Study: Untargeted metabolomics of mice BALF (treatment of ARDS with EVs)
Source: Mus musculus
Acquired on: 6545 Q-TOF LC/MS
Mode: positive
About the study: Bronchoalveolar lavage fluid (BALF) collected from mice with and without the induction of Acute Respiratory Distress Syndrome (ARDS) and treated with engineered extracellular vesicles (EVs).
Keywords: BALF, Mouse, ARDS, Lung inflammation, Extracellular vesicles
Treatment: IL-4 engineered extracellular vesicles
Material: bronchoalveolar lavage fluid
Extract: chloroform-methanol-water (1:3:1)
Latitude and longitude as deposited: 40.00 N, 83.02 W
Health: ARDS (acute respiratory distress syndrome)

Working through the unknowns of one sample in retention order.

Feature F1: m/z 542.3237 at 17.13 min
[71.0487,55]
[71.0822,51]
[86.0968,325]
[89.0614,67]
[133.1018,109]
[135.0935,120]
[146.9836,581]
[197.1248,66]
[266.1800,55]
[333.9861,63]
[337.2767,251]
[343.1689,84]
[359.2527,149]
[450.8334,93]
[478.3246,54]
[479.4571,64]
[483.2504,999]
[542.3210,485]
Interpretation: Likely formula C26H50NO7P ([M+Na]+, ion C26H50NNaO7P+). Likely class: Glycerophospholipids. (p = 0.89).
Peak formulas, by exact mass: 542.3210 = precursor; 483.2504 = C23H41NaO7P+; 343.1689 = C17H28O5P+; 337.2767 = C21H37O3+; 146.9836 = C4H4O4P+; 133.1018 = C10H13+; 86.0968 = C5H12N+; 71.0487 = C4H7O+

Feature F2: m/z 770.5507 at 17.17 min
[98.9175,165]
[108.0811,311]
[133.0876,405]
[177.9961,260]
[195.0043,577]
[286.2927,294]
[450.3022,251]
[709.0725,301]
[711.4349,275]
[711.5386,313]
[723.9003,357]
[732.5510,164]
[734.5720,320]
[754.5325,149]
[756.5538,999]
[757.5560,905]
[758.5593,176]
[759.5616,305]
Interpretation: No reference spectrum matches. No formula scored well. Mass differences fit HCl to 734.5720.

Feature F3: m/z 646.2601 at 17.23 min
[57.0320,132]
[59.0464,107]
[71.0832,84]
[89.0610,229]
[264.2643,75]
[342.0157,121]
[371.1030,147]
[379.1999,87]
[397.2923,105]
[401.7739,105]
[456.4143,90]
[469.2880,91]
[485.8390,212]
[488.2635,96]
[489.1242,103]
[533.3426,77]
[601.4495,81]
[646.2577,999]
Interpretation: Best ion formula, uncertain: C25H44NO18+.
